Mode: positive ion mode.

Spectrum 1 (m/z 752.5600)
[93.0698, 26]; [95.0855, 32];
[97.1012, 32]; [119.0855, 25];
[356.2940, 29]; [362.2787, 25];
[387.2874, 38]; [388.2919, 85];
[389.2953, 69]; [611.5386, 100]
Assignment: Tentative composition C43H79NO7P+. RT = 44.0 min.
Peak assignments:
93.0698 = C7H9+
95.0855 = C7H11+
97.1012 = C7H13+
119.0855 = C9H11+
356.2940 = C24H38NO+
387.2874 = C25H39O3+
611.5386 = C41H71O3+

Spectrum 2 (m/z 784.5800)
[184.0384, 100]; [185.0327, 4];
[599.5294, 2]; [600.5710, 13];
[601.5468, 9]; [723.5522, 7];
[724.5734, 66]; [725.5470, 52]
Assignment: Tentative composition C44H83NO8P+. This scan alone may not settle the call. RT = 44.1 min.
Peak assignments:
184.0384 = C11H6NO2+
600.5710 = C40H74NO2+
725.5470 = C42H78O7P+ loss of C2H5NO

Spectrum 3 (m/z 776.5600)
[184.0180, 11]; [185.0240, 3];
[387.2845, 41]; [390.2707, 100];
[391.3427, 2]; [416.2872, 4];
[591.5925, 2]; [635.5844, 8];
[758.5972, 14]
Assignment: Tentative composition C45H79NO7P+. This scan alone may not settle the call. RT = 44.2 min

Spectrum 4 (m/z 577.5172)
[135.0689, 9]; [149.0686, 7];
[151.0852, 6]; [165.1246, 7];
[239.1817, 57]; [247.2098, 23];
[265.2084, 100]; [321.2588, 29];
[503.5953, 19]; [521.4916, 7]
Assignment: Composition C37H69O4+; not identified further. This scan alone may not settle the call. RT = 44.3 min

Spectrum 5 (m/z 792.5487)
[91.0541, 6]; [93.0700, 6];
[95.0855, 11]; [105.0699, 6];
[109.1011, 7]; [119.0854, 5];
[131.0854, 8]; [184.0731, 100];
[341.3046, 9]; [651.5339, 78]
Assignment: Tentative composition C45H79NO8P+. Class: Glycerophospholipids. This scan alone may not settle the call. RT = 44.5 min.
Peak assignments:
91.0541 = C7H7+
93.0700 = C7H9+
95.0855 = C7H11+
105.0699 = C8H9+
109.1011 = C8H13+
119.0854 = C9H11+
131.0854 = C10H11+
184.0731 = C5H15NO4P+
341.3046 = C21H41O3+
651.5339 = C43H71O4+

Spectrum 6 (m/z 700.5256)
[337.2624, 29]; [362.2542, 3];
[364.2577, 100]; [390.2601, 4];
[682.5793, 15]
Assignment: Tentative composition C39H75NO7P+. This scan alone may not settle the call. RT = 44.5 min

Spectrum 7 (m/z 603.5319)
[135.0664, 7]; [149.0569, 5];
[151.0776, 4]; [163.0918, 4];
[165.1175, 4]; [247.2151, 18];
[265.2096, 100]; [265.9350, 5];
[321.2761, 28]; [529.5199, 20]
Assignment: Composition C39H71O4+; not identified further. This scan alone may not settle the call. Some main peaks are unassigned, so the spectrum may be mixed. RT = 44.5 min

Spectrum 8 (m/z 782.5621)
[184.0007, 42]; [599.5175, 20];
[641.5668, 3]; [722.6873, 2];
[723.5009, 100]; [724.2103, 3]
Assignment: Tentative composition C42H82NNaO8P+. Some main peaks are unassigned, so the spectrum may be mixed. RT = 44.6 min

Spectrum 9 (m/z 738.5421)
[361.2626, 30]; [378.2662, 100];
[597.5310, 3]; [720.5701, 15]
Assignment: Tentative composition C42H77NO7P+. Class: Glycerophospholipids. This scan alone may not settle the call. RT = 44.7 min.
Peak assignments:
361.2626 = C22H35NO3+•

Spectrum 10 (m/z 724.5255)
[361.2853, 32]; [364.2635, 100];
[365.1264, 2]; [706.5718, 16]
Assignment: Tentative composition C41H75NO7P+. RT = 44.8 min.
Peak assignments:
361.2853 = C20H42O3P+
364.2635 = C25H34NO+

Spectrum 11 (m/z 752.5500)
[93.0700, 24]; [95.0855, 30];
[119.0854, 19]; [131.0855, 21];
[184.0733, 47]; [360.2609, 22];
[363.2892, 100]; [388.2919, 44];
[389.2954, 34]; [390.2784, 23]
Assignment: Tentative composition C43H77NO7P+. What was isolated is the M+2 isotope of that ion. RT = 45.1 min

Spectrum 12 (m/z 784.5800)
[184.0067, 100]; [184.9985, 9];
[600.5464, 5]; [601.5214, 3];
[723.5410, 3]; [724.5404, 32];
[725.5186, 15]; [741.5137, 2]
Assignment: Tentative composition C44H83NO8P+. This scan alone may not settle the call. RT = 45.1 min.
Peak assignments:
600.5464 = C36H75NO3P+
724.5404 = C42H77O7P+•

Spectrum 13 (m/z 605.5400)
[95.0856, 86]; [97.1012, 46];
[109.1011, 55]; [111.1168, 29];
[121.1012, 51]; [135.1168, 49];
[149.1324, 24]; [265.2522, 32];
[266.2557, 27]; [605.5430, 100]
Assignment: Tentative composition C39H71O4+. RT = 45.1 min

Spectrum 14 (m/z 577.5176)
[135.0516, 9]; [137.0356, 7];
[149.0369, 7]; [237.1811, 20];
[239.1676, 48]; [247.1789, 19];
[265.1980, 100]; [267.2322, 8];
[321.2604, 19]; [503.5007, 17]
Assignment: Composition C37H69O4+; not identified further. This scan alone may not settle the call. Some main peaks are unassigned, so the spectrum may be mixed. RT = 45.3 min

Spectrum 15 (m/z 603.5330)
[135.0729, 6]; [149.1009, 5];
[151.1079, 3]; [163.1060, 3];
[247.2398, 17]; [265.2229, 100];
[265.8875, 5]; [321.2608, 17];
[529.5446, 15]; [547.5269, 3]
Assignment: Tentative composition C39H71O4+. Some main peaks are unassigned, so the spectrum may be mixed. RT = 45.5 min

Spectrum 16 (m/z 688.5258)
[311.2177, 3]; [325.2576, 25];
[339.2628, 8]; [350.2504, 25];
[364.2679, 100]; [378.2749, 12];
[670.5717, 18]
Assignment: Composition C38H75NO7P+; not identified further. This scan alone may not settle the call. RT = 45.5 min

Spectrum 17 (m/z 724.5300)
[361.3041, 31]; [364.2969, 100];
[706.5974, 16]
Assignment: Composition C41H75NO7P+; not identified further. Class: Glycerophospholipids. This scan alone may not settle the call. RT = 45.9 min.
Peak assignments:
364.2969 = C19H43NO3P+

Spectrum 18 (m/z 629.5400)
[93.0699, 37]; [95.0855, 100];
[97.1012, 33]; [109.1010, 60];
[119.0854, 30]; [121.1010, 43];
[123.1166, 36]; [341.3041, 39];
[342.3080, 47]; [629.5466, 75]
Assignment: Small ions: 123.1166 C9H15+, 121.1010 C9H13+, 119.0854 C9H11+, 109.1010 C8H13+, 97.1012 C7H13+, 95.0855 C7H11+, 93.0699 C7H9+. RT = 46.0 min

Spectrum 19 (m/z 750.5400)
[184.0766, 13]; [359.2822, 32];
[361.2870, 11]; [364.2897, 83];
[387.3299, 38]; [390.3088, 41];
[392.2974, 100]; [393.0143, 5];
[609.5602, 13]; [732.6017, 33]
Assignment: Tentative composition C43H77NO7P+. This scan alone may not settle the call. RT = 46.3 min

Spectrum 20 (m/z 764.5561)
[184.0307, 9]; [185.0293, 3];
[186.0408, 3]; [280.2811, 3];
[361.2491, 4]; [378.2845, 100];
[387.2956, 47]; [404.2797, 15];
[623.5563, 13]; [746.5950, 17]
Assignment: Tentative composition C44H79NO7P+. This scan alone may not settle the call. RT = 46.3 min

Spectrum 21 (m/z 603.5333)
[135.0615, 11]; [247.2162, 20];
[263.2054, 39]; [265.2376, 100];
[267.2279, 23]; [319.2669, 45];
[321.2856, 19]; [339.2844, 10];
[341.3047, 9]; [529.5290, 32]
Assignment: Composition C39H71O4+; not identified further. This scan alone may not settle the call. Some main peaks are unassigned, so the spectrum may be mixed. RT = 46.6 min

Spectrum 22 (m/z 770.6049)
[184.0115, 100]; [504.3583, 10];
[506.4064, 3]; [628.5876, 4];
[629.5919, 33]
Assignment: Tentative composition C44H85NO7P+. RT = 46.7 min

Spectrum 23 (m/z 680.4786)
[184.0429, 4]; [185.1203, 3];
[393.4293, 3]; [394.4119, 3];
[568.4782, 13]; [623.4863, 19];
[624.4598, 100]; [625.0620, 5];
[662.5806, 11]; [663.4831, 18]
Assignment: Tentative composition C42H67NO4P+. Another ion of the same compound would help confirm this. RT = 46.9 min

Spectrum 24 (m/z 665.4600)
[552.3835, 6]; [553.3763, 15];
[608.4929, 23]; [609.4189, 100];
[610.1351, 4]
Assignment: Tentatively Tris(2,4-di-tert-butylphenyl)phosphate, CC(C)(C)c1ccc(OP(=O)(Oc2ccc(C(C)(C)C)cc2C(C)(C)C)Oc2ccc(C(C)(C)C)cc2C(C)(C)C)c(C(C)(C)C)c1 (C42H63O4P, [M+H]+). What was isolated is the M+2 isotope of that ion. RT = 46.9 min

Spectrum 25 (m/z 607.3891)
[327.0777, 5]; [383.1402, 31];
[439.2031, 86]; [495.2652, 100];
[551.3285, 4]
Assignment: Ion C38H56O4P+, likely [M+H]+ of C38H55O4P; structure open. RT = 46.9 min.
Ranked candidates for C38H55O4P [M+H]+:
CC(C)(C)c1ccc(OP(=O)(Oc2ccc(C(C)(C)C)cc2C(C)(C)C)Oc2ccc(C(C)(C)C)cc2C(C)(C)C)cc1 (in silico): 0.16
(2-tert-butylphenyl) bis(2,4-ditert-butylphenyl) phosphate, CC(C)(C)c1ccc(OP(=O)(Oc2ccccc2C(C)(C)C)Oc2ccc(C(C)(C)C)cc2C(C)(C)C)c(C(C)(C)C)c1: 0.04
other: 0.80
Peak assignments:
327.0777 = C18H16O4P+
383.1402 = C22H24O4P+
439.2031 = C26H32O4P+
495.2652 = C30H40O4P+
551.3285 = C34H48O4P+ loss of C4H8

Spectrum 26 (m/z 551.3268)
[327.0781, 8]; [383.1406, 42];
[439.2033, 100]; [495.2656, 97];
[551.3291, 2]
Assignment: Tentatively bis(2,4-ditert-butylphenyl) phenyl phosphate, CC(C)(C)c1ccc(OP(=O)(Oc2ccccc2)Oc2ccc(C(C)(C)C)cc2C(C)(C)C)c(C(C)(C)C)c1 or a related isomer (C34H47O4P, [M+H]+). Class: Organic phosphoric acids and derivatives. RT = 47.1 min.
Ranked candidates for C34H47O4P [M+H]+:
bis(2,4-ditert-butylphenyl) phenyl phosphate, CC(C)(C)c1ccc(OP(=O)(Oc2ccccc2)Oc2ccc(C(C)(C)C)cc2C(C)(C)C)c(C(C)(C)C)c1: 0.34
other: 0.66
Peak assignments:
327.0781 = C18H16O4P+
383.1406 = C22H24O4P+
439.2033 = C26H32O4P+
495.2656 = C30H40O4P+ loss of C4H8
551.3291 = precursor

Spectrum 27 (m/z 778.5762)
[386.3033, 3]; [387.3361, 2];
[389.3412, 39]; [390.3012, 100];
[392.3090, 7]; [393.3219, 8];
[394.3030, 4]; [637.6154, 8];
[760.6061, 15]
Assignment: Composition C45H81NO7P+; not identified further. This scan alone may not settle the call. RT = 47.2 min.
Peak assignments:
389.3412 = C26H45O2+
390.3012 = C24H40NO3+

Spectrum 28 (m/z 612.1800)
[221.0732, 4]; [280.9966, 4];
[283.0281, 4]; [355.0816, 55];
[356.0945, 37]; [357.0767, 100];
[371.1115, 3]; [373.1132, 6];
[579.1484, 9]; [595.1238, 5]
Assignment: Likely siloxane background ion. This scan alone may not settle the call. RT = 47.3 min

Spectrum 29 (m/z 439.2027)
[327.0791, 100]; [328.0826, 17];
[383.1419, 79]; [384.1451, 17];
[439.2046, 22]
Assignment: Ion C26H32O4P+, likely [M+H]+ of C26H31O4P; structure open. RT = 47.6 min.
Ranked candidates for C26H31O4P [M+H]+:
bis(4-tert-butylphenyl) phenyl phosphate, CC(C)(C)c1ccc(OP(=O)(Oc2ccccc2)Oc2ccc(C(C)(C)C)cc2)cc1: 0.30
bis(2-tert-butylphenyl) phenyl phosphate, CC(C)(C)c1ccccc1OP(=O)(Oc1ccccc1)Oc1ccccc1C(C)(C)C: 0.12
(2,4-ditert-butylphenyl) diphenyl phosphate, CC(C)(C)c1ccc(OP(=O)(Oc2ccccc2)Oc2ccccc2)c(C(C)(C)C)c1: 0.03
other: 0.55
Peak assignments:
327.0791 = C18H16O4P+
383.1419 = C22H24O4P+ loss of C4H8
439.2046 = precursor

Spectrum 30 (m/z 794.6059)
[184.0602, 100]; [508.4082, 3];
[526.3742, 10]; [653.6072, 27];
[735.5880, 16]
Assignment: Ion C46H85NO7P+, likely [M+H]+ of C46H84NO7P; structure open. This scan alone may not settle the call. RT = 47.7 min.
Peak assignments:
184.0602 = C8H10NO4+
735.5880 = C44H82NO5P+•

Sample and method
Organism or sample type: Homo sapiens
Mass spectrometer: LTQ Orbitrap Velos
Preparation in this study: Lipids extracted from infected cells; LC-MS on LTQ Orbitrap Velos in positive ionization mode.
This injection: treatment: mock infection; method: lipidomics, positive ionization, LTQ Orbitrap Velos; time: 72 h post-infection; dose: MOI 5; material: cells; strain: 2B4
Project: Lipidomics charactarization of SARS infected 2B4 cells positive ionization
